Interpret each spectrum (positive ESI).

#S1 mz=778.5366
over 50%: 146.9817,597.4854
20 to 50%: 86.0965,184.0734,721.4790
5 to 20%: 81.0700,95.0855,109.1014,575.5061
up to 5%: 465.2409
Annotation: Likely formula C42H78NO8P ([M+Na]+, ion C42H78NNaO8P+). Likely class: Glycerophospholipids. This scan alone may not settle the call. Confidence 0.85. Observed at 5.1 min.
Peak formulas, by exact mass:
721.4790 = C39H71NaO8P+ loss of C3H7N
146.9817 = C2H5NaO4P+
109.1014 = C8H13+
95.0855 = C7H11+
86.0965 = C5H12N+
81.0700 = C6H9+

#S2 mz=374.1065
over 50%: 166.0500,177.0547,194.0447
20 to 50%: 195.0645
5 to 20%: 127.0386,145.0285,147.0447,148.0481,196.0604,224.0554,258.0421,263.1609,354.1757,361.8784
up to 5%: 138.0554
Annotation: [M+H]+ of C15H19NO10; a weak lead is DIMBOA + O-Hex, COc1ccc2c(c1)OC(OC1OC(CO)C(O)C(O)C1O)C(=O)N2O or something close to it. Confidence 0.59. Observed at 1.9 min.
Ranked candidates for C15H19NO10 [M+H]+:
44% DIMBOA + O-Hex, COc1ccc2c(c1)OC(OC1OC(CO)C(O)C(O)C1O)C(=O)N2O
8% COc1ccc2c(c1)OC(O)C(=O)N2OC1OC(CO)C(O)C(O)C1O
5% COc1ccc2c(c1OC)OC(OC1OCC(O)C(O)C1O)C(=O)N2O (in silico)
4% COc1ccc2c(c1)ON(O)C(=O)C2OC1OC(CO)C(O)C(O)C1O
39% other
Peak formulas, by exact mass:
224.0554 = C10H10NO5+ loss of C5H10O5
196.0604 = C9H10NO4+ loss of C6H10O6
195.0645 = C10H11O4+ loss of C5H9NO6
194.0447 = C9H8NO4+ loss of C6H12O6
177.0547 = C10H9O3+ loss of C5H11NO7
166.0500 = C8H8NO3+
147.0447 = C9H7O2+
145.0285 = C9H5O2+
138.0554 = C7H8NO2+
127.0386 = C6H7O3+

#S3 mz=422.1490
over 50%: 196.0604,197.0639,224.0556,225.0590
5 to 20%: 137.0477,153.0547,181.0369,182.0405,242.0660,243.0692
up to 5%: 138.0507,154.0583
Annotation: Ion formula C16H25N2O11+; adduct and structure open. What was isolated is the M+1 isotope of that ion. Observed at 2.1 min.

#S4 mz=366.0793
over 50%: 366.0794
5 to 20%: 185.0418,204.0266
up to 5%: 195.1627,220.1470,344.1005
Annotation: Likely formula C14H17NO9 ([M+Na]+, ion C14H17NNaO9+). Confidence 0.77. Observed at 1.0 min.
Ranked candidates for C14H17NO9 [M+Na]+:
42% DIBOA + O-Hex, O=C1C(OC2OC(CO)C(O)C(O)C2O)Oc2ccccc2N1O
4% O=C1C(O)Oc2ccccc2N1OC1OC(CO)C(O)C(O)C1O
54% other
Peak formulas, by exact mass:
366.0794 = precursor
204.0266 = C8H7NNaO4+ loss of C6H10O5
185.0418 = C6H10NaO5+ loss of C8H7NO4

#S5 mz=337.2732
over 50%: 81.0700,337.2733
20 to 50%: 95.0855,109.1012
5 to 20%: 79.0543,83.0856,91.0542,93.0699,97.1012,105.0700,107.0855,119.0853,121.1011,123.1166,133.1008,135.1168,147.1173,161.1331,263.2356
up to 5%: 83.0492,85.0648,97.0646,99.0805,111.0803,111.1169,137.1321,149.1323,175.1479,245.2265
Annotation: Tentatively the lipid MG 18:2 (C21H38O4, [M+H-H2O]+). Confidence 0.58. Observed at 5.2 min.
Peak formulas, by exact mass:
337.2733 = precursor
245.2265 = C18H29+ loss of C3H8O3
175.1479 = C13H19+ loss of C8H18O3
161.1331 = C12H17+ loss of C9H20O3
149.1323 = C11H17+ loss of C10H20O3
147.1173 = C11H15+ loss of C10H22O3
137.1321 = C10H17+
135.1168 = C10H15+
133.1008 = C10H13+
123.1166 = C9H15+
121.1011 = C9H13+
119.0853 = C9H11+
111.1169 = C8H15+
109.1012 = C8H13+
107.0855 = C8H11+
105.0700 = C8H9+
97.1012 = C7H13+
97.0646 = C6H9O+
95.0855 = C7H11+
93.0699 = C7H9+
91.0542 = C7H7+
83.0856 = C6H11+
81.0700 = C6H9+
79.0543 = C6H7+

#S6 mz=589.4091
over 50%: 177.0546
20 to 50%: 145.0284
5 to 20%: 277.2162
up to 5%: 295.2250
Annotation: Ion formula probably C35H57O7+. Confidence 0.80. Observed at 5.9 min.
Peak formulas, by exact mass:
277.2162 = C18H29O2+
177.0546 = C10H9O3+
145.0284 = C9H5O2+

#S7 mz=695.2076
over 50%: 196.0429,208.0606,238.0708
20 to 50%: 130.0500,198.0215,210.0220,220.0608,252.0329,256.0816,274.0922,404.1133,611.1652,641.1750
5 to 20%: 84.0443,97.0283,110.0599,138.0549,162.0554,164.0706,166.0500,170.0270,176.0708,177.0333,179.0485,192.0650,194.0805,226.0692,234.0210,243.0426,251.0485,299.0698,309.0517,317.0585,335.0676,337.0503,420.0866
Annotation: Mass differences fit 3 H2O to 641.1750. Fragments with one fitting formula: 138.0549 C7H8NO2+, 130.0500 C5H8NO3+, 84.0443 C4H6NO+. No confident formula. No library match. Observed at 1.8 min.

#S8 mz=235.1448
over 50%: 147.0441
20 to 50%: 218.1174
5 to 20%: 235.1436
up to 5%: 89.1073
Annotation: Likely Coumaroyl putrescin, NCCCCNC(=O)C=Cc1ccc(O)cc1 (C13H18N2O2, [M+H]+). Confidence 0.88. Observed at 1.6 min.
Ranked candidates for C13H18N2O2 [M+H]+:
88% Coumaroyl putrescin, NCCCCNC(=O)C=Cc1ccc(O)cc1
12% other
Peak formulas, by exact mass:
235.1436 = precursor
218.1174 = C13H16NO2+ loss of NH3
147.0441 = C9H7O2+ coumaroyl acylium
89.1073 = C4H13N2+ loss of C9H6O2

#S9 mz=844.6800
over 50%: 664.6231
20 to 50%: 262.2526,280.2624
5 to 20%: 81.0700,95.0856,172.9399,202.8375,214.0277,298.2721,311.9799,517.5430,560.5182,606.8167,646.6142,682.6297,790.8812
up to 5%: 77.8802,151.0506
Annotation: Mass differences fit C6H10O5 to 682.6297. Fragments with one fitting formula: 95.0856 C7H11+, 81.0700 C6H9+. No confident formula. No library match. Observed at 7.4 min.

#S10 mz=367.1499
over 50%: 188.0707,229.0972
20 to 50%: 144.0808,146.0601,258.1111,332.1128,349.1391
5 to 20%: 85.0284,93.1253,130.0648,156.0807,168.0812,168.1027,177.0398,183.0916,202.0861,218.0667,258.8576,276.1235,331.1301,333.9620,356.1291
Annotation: Likely 1-beta-D-Glucopyranosyl-L-tryptophan, NC(Cc1cn(C2OC(CO)C(O)C(O)C2O)c2ccccc12)C(=O)O or a close isomer (C17H22N2O7, [M+H]+). Confidence 0.85. Observed at 1.3 min.
Ranked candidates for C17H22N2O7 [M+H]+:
30% Tryptophan 2-C-mannoside, NC(Cc1c(C2OC(CO)C(O)C(O)C2O)[nH]c2ccccc12)C(=O)O
22% 1-beta-D-Glucopyranosyl-L-tryptophan, NC(Cc1cn(C2OC(CO)C(O)C(O)C2O)c2ccccc12)C(=O)O
3% O=C(O)C1Cc2c([nH]c3ccccc23)C(C(O)C(O)C(O)C(O)CO)N1
45% other
Peak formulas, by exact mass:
349.1391 = C17H21N2O6+ loss of H2O
332.1128 = C17H18NO6+ loss of H2O + NH3
331.1301 = C17H19N2O5+ loss of 2 H2O
276.1235 = C15H18NO4+ loss of C2H5NO3
258.1111 = C12H18O6+•
229.0972 = C13H13N2O2+ loss of C4H10O5
218.0667 = C8H12NO6+ loss of C9H11NO
202.0861 = C12H12NO2+ loss of C5H11NO5
188.0707 = C11H10NO2+ loss of C6H13NO5
183.0916 = C12H11N2+ loss of C5H12O7
177.0398 = C6H9O6+ loss of C11H14N2O
168.1027 = C9H14NO2+ loss of C8H9NO5
168.0812 = C12H10N+ loss of C5H13NO7
156.0807 = C11H10N+
146.0601 = C9H8NO+
144.0808 = C10H10N+
130.0648 = C9H8N+
85.0284 = C4H5O2+

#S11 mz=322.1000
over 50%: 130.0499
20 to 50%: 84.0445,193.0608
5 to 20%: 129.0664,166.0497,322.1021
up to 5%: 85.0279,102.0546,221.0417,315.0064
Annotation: Fragments with one fitting formula: 130.0499 C5H8NO3+, 84.0445 C4H6NO+. Often a marker: 84.0445 (glutamate or glutamine fragment); isomers are possible. No confident formula. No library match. Observed at 1.5 min.

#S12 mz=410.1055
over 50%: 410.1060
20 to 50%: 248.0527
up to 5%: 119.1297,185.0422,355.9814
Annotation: Ion formula probably C16H21NNaO10+. May be an in-source fragment. Confidence 0.83. Observed at 2.0 min.
Peak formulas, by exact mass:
410.1060 = precursor
248.0527 = C10H11NNaO5+ loss of C6H10O5
185.0422 = C6H10NaO5+

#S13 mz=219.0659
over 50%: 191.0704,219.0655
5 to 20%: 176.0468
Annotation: Likely formula C12H10O4 ([M+H]+, ion C12H11O4+). Confidence 0.78. Observed at 3.3 min.
Peak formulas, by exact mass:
219.0655 = precursor
191.0704 = C11H11O3+ loss of CO
176.0468 = C10H8O3+•

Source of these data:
Organism: Zea mays, Bacillus subtilis
MS platform: Q-Exactive
Preparation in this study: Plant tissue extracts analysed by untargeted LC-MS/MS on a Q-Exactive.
Sample: material: root; time: time point T2
Dataset: Corn Time Laps II
Keywords: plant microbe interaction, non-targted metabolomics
